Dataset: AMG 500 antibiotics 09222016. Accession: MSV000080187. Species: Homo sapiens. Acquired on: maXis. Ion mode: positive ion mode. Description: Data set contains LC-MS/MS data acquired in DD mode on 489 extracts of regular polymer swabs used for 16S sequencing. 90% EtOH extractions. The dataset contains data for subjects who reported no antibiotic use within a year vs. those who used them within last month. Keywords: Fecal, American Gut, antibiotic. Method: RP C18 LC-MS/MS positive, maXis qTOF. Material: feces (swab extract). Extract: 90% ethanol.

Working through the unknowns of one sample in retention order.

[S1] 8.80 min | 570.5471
552.5364|100% C35H70NO3+ (loss of H2O)
570.5456|88% C35H72NO4+ precursor
284.2949|49% C18H38NO+
553.5408|44%
534.5281|23%
266.2851|22% C18H36N+
95.0867|14%
254.2861|14%
286.2722|9%
554.5396|9%
109.1027|9%
285.2956|9%
311.3139|7%
535.5319|6%
81.0713|6%
267.2873|6%
302.3046|6% C18H40NO2+
240.2666|5%
310.2796|5%
568.5746|5%
308.3005|5%
301.3089|5%
Annotation?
Ion C35H72NO4+, likely [M+H]+ of C35H71NO4; structure open. A better scan would help confirm this. (p = 0.87)

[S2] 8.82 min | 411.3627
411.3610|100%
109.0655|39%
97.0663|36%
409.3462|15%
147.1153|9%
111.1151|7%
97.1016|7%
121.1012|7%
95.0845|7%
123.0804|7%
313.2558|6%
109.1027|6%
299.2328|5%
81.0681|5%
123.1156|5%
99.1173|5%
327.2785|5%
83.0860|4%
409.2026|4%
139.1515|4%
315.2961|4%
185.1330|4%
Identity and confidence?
Ion formula probably C29H47O+.

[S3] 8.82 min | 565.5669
310.3101|100% C20H40NO+
282.2794|86% C18H36NO+
565.5649|34% C36H73N2O2+ precursor
262.2529|22% C18H32N+
299.3075|21%
327.3379|18% C20H43N2O+
309.3238|16%
283.2827|14%
311.3159|13%
544.5143|13%
281.2924|11%
264.2694|10% C18H34N+
284.2958|9% C18H38NO+
266.2806|8%
280.2642|6% C18H34NO+
545.5128|5%
81.0719|5%
83.0857|4% C6H11+
133.0857|4%
95.0850|4%
263.2619|4%
312.3235|3%
Identity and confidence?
[M+H]+ of C36H72N2O2; probably N-[2-(hexadecanoylamino)ethyl]octadecanamide, CCCCCCCCCCCCCCCCCC(=O)NCCNC(=O)CCCCCCCCCCCCCCC or a near isomer. (p = 0.70).
Ranked candidates for C36H72N2O2 [M+H]+: N-[2-(hexadecanoylamino)ethyl]octadecanamide, CCCCCCCCCCCCCCCCCC(=O)NCCNC(=O)CCCCCCCCCCCCCCC 70%; none of these 30%

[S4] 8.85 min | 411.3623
411.3615|100%
109.0650|52% C7H9O+
97.0655|35% C6H9O+
95.0869|16%
121.0993|12%
151.0746|12%
133.1001|11%
111.1173|11% C8H15+
81.0711|10%
393.3470|8%
83.0855|8% C6H11+
123.0796|7% C8H11O+
98.0704|6%
157.1024|5%
173.1319|5% C13H17+
409.3571|5%
313.2471|4%
119.0837|4%
241.1895|4%
299.2413|4%
191.1115|4%
199.1482|4% C15H19+
Identity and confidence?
Ion formula probably C29H47O+. A better scan would help confirm this. (p = 0.83).
Ranked candidates for C29H46O [M+H]+: CCC(=CCC(C)C)C(C)C1CCC2C3CCC4=CC(=O)CCC4(C)C3CCC12C 10%; C=C(CCC(C)C1CCC2C3CCC4=CC(=O)CCC4(C)C3CCC12C)C(C)(C)C 7%; Stigmasta-4,22-dien-3-one, CCC(C=CC(C)C1CCC2C3CCC4=CC(=O)CCC4(C)C3CCC12C)C(C)C 6%; C=C(C)C(C)(C)CCC(C)C1CCC2C3CCC4=CC(=O)CCC4(C)C3CCC12C 4%; none of these 73%

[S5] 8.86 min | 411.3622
411.3615|100% C29H47O+ precursor
97.0649|57% C6H9O+
109.0639|34% C7H9O+
151.0735|23%
81.0708|15% C6H9+
111.1192|13%
177.0938|12%
79.0548|11% C6H7+
121.1011|10% C9H13+
313.2467|9%
123.1178|9% C9H15+
110.0695|8%
83.0862|8% C6H11+
97.1003|8% C7H13+
409.3427|8%
191.1069|7%
93.0712|7%
199.1496|7%
197.1288|6%
163.1135|6%
83.0507|6%
123.0780|5%
Which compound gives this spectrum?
Ion formula probably C29H47O+. A better scan would help confirm this. (p = 0.83).
Ranked candidates for C29H46O [M+H]+: CCC(=CCC(C)C)C(C)C1CCC2C3CCC4=CC(=O)CCC4(C)C3CCC12C 10%; C=C(CCC(C)C1CCC2C3CCC4=CC(=O)CCC4(C)C3CCC12C)C(C)(C)C 7%; Stigmasta-4,22-dien-3-one, CCC(C=CC(C)C1CCC2C3CCC4=CC(=O)CCC4(C)C3CCC12C)C(C)C 6%; C=C(C)C(C)(C)CCC(C)C1CCC2C3CCC4=CC(=O)CCC4(C)C3CCC12C 4%; none of these 73%

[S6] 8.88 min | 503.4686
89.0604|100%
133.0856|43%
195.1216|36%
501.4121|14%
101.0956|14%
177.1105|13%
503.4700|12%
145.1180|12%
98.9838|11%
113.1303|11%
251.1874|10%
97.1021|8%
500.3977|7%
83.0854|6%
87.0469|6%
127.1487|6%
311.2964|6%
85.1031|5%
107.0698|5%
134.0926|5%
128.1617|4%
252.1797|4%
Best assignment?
Low-mass fragments fit 127.1487 C9H19+, 107.0698 C4H11O3+, 89.0604 C4H9O2+, 83.0854 C6H11+. Commonly read as 89.0604 (polyethylene glycol unit), though other structures fit.

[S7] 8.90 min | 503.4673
89.0610|100%
195.1225|57% C8H19O5+
133.0856|40%
85.1011|31% C6H13+
98.9812|26%
101.0966|24% C6H13O+
145.1212|19%
151.0965|15% C6H15O4+
107.0704|13% C4H11O3+
82.9895|12%
251.1805|12%
113.1357|11%
501.4020|10%
503.4622|10%
116.9961|10%
90.0651|9%
97.1042|9%
239.1418|7%
142.1705|7%
87.0468|6%
500.4326|6%
191.1096|6%
Best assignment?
Ion formula probably C30H63O5+. (p = 0.58).
Ranked candidates for C30H62O5 [M+H]+: 2-[2-[2-(2-docosoxyethoxy)ethoxy]ethoxy]ethanol, CCCCCCCCCCCCCCCCCCCCCCOCCOCCOCCOCCO 38%; none of these 62%

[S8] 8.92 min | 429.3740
165.0917|100% C10H13O2+
429.3714|93% C29H49O2+ precursor
427.3976|64%
177.0909|25% C11H13O2+
149.0955|19% C10H13O+
205.1206|16%
163.1112|16% C11H15O+
247.1738|15%
83.0864|14% C6H11+
178.0907|12%
125.1317|11% C9H17+
122.0739|10%
175.0760|10% C11H11O2+
191.1026|9%
386.3476|9%
135.0786|9%
173.0978|8%
359.2990|8%
178.1704|8%
174.1318|8%
215.1371|8%
203.1109|8%
Identity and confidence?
Ion formula probably C29H49O2+. (p = 0.59)

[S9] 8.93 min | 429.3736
165.0906|100% C10H13O2+
429.3722|99% C29H49O2+ precursor
427.3957|47%
177.0901|39%
149.0974|34%
163.1122|30% C11H15O+
135.0814|22% C9H11O+
119.0848|16% C9H11+
191.1060|15% C12H15O2+
427.3069|15%
151.0742|15%
109.1020|14% C8H13+
167.0693|13%
166.0964|12%
137.0964|11% C9H13O+
370.3549|11%
205.1233|10% C13H17O2+
83.0870|10%
122.0738|10%
111.1185|10%
187.1478|9% C14H19+
95.0857|9% C7H11+
Best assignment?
Ion formula probably C29H49O2+. (p = 0.88)

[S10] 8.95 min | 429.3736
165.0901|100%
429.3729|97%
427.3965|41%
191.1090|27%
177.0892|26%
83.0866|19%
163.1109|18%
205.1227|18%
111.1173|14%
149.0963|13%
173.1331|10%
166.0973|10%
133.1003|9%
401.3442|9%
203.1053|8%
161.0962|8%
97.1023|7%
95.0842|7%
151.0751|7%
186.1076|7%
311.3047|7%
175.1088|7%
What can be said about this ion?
Ion formula probably C29H49O2+.

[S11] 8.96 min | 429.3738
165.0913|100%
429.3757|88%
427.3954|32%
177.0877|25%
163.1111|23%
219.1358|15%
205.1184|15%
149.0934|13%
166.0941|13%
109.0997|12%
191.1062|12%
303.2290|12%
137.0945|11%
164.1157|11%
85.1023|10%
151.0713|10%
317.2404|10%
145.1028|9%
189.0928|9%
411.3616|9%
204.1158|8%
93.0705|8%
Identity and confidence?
Low-mass fragments fit 93.0705 C7H9+.

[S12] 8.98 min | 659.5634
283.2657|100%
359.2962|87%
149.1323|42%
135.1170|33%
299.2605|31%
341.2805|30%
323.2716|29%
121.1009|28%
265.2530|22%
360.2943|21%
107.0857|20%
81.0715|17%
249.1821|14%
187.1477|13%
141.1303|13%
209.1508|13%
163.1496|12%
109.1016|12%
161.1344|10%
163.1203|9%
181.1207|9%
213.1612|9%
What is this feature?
Ion formula probably C42H75O5+. A better scan would help confirm this.

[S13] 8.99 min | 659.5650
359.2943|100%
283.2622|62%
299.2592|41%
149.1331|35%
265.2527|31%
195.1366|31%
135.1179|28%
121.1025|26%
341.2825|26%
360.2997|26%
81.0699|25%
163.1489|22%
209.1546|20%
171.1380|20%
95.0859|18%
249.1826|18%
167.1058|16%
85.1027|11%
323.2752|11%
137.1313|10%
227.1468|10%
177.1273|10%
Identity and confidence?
Low-mass fragments fit 171.1380 C10H19O2+, 163.1489 C12H19+, 149.1331 C11H17+, 95.0859 C7H11+, 81.0699 C6H9+.

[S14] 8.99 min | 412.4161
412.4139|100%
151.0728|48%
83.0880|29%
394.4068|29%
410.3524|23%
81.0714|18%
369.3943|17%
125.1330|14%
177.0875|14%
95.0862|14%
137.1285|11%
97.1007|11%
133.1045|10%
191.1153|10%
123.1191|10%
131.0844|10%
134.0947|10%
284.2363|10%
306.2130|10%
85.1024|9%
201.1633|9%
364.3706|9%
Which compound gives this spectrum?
Losses from the precursor: H2O to 394.4068. Low-mass fragments fit 125.1330 C9H17+, 97.1007 C7H13+, 95.0862 C7H11+.

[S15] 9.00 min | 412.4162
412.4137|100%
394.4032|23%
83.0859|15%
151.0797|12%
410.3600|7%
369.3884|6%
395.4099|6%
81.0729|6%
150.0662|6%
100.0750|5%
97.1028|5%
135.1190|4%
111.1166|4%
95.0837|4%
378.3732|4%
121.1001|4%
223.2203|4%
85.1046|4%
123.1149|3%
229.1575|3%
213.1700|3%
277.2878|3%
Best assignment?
Low-mass fragments fit 111.1166 C8H15+, 83.0859 C6H11+.

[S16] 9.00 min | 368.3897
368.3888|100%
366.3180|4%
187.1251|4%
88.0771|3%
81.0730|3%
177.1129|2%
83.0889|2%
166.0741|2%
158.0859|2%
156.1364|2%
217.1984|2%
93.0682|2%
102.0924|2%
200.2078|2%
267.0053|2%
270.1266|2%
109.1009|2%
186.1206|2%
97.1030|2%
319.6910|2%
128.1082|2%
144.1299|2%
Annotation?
Low-mass fragments fit 109.1009 C8H13+.

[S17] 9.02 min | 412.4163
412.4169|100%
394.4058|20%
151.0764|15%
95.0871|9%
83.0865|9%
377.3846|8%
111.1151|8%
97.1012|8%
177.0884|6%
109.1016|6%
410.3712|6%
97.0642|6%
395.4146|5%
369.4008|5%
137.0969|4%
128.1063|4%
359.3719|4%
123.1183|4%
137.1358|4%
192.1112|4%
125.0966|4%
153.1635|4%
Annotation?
Losses from the precursor: H2O to 394.4058. Low-mass fragments fit 153.1635 C11H21+, 125.0966 C8H13O+, 109.1016 C8H13+, 97.1012 C7H13+.

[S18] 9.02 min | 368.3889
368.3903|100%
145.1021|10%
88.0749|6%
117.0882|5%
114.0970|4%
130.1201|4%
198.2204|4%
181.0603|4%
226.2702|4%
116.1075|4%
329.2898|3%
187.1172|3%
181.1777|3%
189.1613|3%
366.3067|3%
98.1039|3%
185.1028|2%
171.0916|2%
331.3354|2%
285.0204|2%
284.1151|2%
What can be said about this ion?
Low-mass fragments fit 116.1075 C6H14NO+.

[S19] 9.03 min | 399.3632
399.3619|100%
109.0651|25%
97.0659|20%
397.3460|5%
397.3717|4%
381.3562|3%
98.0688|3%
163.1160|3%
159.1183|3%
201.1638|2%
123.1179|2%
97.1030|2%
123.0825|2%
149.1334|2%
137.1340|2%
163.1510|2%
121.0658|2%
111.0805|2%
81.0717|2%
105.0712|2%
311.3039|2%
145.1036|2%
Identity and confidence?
Composition C28H47O+; not identified further. A better scan would help confirm this.

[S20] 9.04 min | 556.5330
538.5208|100% C34H68NO3+ (loss of H2O)
539.5242|40%
556.5326|36% C34H70NO4+ precursor
284.2965|29%
266.2856|21% C18H36N+
160.0735|19%
272.2590|16% C16H34NO2+
302.3038|13%
520.5139|11%
535.5267|11%
285.2975|10%
254.2823|10%
109.1019|9% C8H13+
521.5140|9%
85.1021|8% C6H13+
161.0756|7%
540.5344|6%
553.5423|6%
365.2864|5%
254.2398|5%
123.1171|4% C9H15+
284.2142|4%
Annotation?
A weak lead: Cer 34:0;O3, C34H69NO4, [M+H]+. A better scan would help confirm this. (p = 0.51)

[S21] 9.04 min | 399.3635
399.3625|100% C28H47O+ precursor
97.0650|22% C6H9O+
109.0649|20% C7H9O+
381.3521|5% C28H45+ (loss of H2O)
123.0803|4% C8H11O+
397.3645|3%
135.1164|2% C10H15+
149.1324|2% C11H17+
177.1245|2%
161.1363|2%
123.1182|1%
111.1170|1% C8H15+
93.0706|1% C7H9+
131.0829|1%
95.0870|1%
241.1892|1%
145.0957|1%
97.1019|1% C7H13+
259.2123|1%
157.1001|1%
79.0563|1%
151.1122|1% C10H15O+
What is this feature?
[M+H]+ of C28H46O; best candidate, uncertain: campest-4-en-3-one, CC(C)C(C)CCC(C)C1CCC2C3CCC4=CC(=O)CCC4(C)C3CCC12C. Likely class: Steroids and steroid derivatives. (p = 0.66).
Ranked candidates for C28H46O [M+H]+: campest-4-en-3-one, CC(C)C(C)CCC(C)C1CCC2C3CCC4=CC(=O)CCC4(C)C3CCC12C 66%; CCC(C)CCCC(C)C1CCC2C3CCC4=CC(=O)CCC4(C)C3CCC12C 3%; none of these 31%

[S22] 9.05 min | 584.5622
566.5497|100% C36H72NO3+ (loss of H2O)
584.5599|78% C36H74NO4+ precursor
298.3112|60% C19H40NO+
280.3012|27% C19H38N+
548.5441|22%
264.2696|22% C18H34N+
567.5514|21%
564.5401|14%
95.0855|12% C7H11+
568.5530|12%
81.0736|11%
268.3007|11% C18H38N+
268.2631|10% C17H34NO+
565.5389|9%
124.0883|8%
524.5089|7%
563.5273|7%
306.1289|6%
83.0871|6%
252.2718|6%
296.2948|6% C19H38NO+
316.3185|6%
What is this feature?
Ion C36H74NO4+, likely [M+H]+ of C36H73NO4; structure open. Likely class: Sphingolipids. (p = 0.89)
